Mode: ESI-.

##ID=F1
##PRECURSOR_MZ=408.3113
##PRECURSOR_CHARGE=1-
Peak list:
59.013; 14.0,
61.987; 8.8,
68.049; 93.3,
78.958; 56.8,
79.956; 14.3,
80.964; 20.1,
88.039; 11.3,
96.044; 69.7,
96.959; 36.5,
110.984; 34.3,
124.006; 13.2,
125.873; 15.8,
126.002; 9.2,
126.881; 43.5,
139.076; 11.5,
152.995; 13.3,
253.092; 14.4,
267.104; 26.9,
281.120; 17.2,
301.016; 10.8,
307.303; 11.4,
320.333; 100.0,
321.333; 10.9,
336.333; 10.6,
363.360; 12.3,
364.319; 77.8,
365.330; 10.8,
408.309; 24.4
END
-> Composition C24H42NO4-; not identified further.

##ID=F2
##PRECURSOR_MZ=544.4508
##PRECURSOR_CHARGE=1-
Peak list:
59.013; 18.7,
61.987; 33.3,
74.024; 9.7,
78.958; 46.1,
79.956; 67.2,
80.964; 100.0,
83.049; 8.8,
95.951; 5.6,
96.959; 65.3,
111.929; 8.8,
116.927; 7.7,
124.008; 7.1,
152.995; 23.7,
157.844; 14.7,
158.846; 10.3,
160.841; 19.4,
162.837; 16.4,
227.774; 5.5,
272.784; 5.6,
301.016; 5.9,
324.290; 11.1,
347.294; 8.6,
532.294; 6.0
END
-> Fragments with one fitting formula: 83.049 C5H7O-, 74.024 C2H4NO2-, 59.013 C2H3O2-.

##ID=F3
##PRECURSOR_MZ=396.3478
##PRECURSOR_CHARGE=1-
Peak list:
54.034; 1.1,
57.034; 7.1 C3H5O-,
59.013; 1.2,
74.024; 3.6,
79.956; 1.1,
83.050; 3.1,
84.045; 100.0 C4H6NO-,
85.048; 1.5,
96.959; 2.7,
99.925; 1.1,
130.087; 80.0 C6H12NO2-,
131.090; 1.9,
205.160; 7.6,
255.231; 2.7,
282.282; 1.0,
324.284; 2.2,
335.335; 1.6,
351.366; 1.3,
352.309; 7.6,
352.358; 4.6,
353.344; 3.1,
396.351; 20.2
END
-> [M-H]- of C24H47NO3; probably 4-methyl-2-(octadecanoylamino)pentanoic acid, CCCCCCCCCCCCCCCCCC(=O)NC(CC(C)C)C(=O)O or a near isomer.
Possible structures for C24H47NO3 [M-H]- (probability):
- 4-methyl-2-(octadecanoylamino)pentanoic acid, CCCCCCCCCCCCCCCCCC(=O)NC(CC(C)C)C(=O)O (0.81)
- other (0.19)

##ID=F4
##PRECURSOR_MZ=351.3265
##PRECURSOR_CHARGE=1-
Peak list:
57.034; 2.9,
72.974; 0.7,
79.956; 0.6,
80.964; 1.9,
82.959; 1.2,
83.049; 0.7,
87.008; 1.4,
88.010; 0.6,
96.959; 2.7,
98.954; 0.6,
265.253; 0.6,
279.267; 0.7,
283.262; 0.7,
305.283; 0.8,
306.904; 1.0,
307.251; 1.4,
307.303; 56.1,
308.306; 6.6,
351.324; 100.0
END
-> Tentative composition C23H43O2-.

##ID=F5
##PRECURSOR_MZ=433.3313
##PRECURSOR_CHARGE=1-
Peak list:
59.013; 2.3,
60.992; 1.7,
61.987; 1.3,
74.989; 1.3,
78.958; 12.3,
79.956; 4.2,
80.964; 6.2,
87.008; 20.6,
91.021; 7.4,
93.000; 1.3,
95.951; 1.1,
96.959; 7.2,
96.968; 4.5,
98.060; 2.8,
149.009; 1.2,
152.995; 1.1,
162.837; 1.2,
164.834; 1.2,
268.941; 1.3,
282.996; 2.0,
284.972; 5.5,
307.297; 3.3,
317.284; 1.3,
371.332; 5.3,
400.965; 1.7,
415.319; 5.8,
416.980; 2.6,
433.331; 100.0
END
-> Composition C27H45O4-; not identified further.

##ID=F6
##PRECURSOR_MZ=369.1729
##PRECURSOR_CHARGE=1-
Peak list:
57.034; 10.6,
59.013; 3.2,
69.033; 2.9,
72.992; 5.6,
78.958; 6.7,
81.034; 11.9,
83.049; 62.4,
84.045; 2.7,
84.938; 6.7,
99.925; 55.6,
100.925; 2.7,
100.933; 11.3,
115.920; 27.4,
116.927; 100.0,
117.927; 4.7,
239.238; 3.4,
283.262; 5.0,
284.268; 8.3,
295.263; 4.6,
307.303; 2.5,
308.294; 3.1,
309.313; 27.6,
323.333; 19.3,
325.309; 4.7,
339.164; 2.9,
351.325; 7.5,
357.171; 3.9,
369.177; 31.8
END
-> Fragments with one fitting formula: 72.992 C2HO3-, 57.034 C3H5O-.

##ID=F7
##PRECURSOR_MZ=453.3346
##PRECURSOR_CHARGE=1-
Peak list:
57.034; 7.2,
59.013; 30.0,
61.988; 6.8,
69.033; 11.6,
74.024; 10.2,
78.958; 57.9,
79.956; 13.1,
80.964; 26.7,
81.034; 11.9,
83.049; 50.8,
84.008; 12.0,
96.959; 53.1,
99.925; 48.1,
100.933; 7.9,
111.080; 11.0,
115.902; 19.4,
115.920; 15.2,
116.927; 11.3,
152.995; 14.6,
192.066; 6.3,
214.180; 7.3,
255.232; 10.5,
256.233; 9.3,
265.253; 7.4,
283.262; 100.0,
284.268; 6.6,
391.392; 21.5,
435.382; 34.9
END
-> Fragments with one fitting formula: 84.008 C3H2NO2-, 83.049 C5H7O-, 74.024 C2H4NO2-, 59.013 C2H3O2-, 57.034 C3H5O-.

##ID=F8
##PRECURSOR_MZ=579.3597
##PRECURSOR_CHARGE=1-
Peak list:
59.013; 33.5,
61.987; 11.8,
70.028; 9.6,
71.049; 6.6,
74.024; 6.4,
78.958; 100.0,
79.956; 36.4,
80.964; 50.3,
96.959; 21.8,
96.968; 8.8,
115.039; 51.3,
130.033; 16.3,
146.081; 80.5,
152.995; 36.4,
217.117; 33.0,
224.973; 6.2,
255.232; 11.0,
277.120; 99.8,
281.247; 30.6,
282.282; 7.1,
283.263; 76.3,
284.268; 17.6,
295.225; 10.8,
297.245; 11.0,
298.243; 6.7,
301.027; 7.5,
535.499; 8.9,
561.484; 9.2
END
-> Fragments with one fitting formula: 146.081 C6H12NO3-, 115.039 C5H7O3-, 74.024 C2H4NO2-, 59.013 C2H3O2-.

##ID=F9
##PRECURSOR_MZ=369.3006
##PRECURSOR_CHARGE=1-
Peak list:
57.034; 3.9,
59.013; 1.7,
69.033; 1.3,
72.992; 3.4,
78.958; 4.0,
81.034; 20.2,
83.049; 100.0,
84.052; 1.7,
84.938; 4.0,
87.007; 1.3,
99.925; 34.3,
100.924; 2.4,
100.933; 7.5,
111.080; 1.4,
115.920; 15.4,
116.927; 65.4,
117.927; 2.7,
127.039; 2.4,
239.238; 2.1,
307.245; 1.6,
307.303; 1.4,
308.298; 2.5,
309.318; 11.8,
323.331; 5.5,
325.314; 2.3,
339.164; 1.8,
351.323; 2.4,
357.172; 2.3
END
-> [M-H]- of C22H42O4; a weak lead is Di(2-ethylhexyl) adipate, CCCCC(CC)COC(=O)CCCCC(=O)OCC(CC)CCCC or something close to it.

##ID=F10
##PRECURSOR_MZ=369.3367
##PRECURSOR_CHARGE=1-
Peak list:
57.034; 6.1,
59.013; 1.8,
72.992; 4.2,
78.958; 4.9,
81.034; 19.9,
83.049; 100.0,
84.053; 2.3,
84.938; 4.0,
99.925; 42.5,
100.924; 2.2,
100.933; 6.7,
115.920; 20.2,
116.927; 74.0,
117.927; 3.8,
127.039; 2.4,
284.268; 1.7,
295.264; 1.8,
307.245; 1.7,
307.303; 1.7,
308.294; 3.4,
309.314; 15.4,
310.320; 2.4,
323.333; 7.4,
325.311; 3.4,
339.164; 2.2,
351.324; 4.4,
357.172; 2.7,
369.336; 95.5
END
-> Composition C23H45O3-; not identified further.

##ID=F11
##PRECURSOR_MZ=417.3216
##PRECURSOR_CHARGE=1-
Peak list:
59.013; 100.0 C2H3O2-,
80.964; 2.3
END
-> C23H45O6-; most likely C23H46O6 as [M-H]-. No structure assigned.

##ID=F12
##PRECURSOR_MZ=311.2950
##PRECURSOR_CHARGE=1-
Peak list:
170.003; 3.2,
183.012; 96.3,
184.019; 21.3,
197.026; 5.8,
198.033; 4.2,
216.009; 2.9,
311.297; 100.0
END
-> Tentative composition C20H39O2-.

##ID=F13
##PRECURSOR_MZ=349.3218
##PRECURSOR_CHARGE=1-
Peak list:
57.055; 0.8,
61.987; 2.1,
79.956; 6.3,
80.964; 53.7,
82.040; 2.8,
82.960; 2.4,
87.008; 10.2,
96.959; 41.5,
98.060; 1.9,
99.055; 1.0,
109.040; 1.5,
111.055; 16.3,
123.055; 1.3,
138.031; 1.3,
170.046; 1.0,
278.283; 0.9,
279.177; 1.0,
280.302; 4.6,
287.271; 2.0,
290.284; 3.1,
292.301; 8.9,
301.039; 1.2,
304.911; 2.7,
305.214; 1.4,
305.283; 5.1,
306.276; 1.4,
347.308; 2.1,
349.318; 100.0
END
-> Fragments with one fitting formula: 111.055 C5H7N2O-, 87.008 C3H3O3-, 82.040 C3H4N3-.

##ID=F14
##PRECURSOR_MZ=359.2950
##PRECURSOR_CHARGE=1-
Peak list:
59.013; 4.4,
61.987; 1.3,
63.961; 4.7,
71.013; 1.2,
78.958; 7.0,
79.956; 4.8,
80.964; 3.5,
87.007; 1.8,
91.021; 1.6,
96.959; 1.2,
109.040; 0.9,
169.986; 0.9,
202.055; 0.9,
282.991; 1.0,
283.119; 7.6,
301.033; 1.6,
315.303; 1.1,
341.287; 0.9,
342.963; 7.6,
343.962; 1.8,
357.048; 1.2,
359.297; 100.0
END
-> Neutral losses: CO2 to 315.303. Fragments with one fitting formula: 109.040 C5H5N2O-, 87.007 C3H3O3-, 59.013 C2H3O2-.

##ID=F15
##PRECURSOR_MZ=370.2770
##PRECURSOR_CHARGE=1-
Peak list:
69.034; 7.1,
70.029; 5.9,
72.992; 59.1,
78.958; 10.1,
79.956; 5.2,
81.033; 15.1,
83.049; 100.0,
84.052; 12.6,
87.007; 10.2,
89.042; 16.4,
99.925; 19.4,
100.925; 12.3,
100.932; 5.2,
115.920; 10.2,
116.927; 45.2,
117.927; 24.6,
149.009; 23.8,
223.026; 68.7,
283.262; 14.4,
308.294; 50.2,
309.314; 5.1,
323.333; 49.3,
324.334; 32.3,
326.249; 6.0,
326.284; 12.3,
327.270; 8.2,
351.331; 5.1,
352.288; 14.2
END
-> Fragments with one fitting formula: 87.007 C3H3O3-, 72.992 C2HO3-, 70.029 C3H4NO-.

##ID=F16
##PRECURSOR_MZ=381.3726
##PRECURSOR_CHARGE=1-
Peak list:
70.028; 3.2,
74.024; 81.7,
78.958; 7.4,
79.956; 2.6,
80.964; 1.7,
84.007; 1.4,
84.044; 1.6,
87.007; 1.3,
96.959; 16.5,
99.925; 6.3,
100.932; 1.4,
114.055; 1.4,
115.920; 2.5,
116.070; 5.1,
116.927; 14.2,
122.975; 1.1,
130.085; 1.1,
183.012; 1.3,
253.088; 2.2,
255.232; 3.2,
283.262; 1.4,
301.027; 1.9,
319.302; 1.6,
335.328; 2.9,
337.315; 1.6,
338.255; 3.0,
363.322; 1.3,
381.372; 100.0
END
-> Tentative composition C25H49O2-.

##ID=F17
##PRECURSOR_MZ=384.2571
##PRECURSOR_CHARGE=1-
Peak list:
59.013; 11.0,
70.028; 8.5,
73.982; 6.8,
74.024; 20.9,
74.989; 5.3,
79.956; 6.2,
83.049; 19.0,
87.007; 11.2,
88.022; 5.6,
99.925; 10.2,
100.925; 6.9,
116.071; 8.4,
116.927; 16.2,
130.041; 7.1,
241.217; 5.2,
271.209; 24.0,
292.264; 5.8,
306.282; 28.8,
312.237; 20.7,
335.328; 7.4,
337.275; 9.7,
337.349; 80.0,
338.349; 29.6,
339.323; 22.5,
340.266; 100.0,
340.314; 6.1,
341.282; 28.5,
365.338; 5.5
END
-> Neutral losses: CO2 to 340.266. Fragments with one fitting formula: 116.071 C5H10NO2-, 87.007 C3H3O3-, 83.049 C5H7O-, 74.024 C2H4NO2-, 59.013 C2H3O2-. Often a marker: 74.024 (glycinate); isomers are possible.

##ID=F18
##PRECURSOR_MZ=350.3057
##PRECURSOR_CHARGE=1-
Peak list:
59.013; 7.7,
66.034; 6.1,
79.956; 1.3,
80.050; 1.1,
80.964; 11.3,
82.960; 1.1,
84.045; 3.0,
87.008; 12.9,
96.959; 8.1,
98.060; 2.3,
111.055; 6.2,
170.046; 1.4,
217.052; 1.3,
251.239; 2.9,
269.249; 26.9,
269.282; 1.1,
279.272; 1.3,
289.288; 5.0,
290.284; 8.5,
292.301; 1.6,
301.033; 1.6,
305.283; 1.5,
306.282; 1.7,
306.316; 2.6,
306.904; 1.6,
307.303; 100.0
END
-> Fragments with one fitting formula: 111.055 C5H7N2O-, 87.008 C3H3O3-, 66.034 C4H4N-, 59.013 C2H3O2-.

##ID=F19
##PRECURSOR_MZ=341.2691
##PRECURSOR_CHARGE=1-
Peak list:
59.013; 1.7,
72.992; 1.2,
74.024; 1.3,
75.007; 89.9 C2H3O3-,
83.049; 3.4,
87.007; 1.4,
183.012; 2.4,
184.016; 3.5,
185.006; 11.0,
255.232; 1.7,
265.253; 2.5,
269.249; 1.4,
283.262; 100.0 C18H35O2-,
284.267; 11.3,
297.278; 1.7,
301.022; 1.3,
311.297; 1.4
END
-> [M-H]- of C20H38O4; probably FAHFA 18:0/2:0, CCCCCCCCCCCCCCCCCC(=O)OCC(=O)O or a near isomer. Class: Fatty Acyls.

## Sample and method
Study organism: Rattus norvegicus
Instrument: Thermo Q Exactive HF-X Orbitrap
Sample: method: negative ion mode, reversed phase HSS T3; chromatography: Reversed phase; ACQUITY UPLC HSS T3 (100 x 2.1mm,1.8um); material: Rat H9C2 cell line
Project: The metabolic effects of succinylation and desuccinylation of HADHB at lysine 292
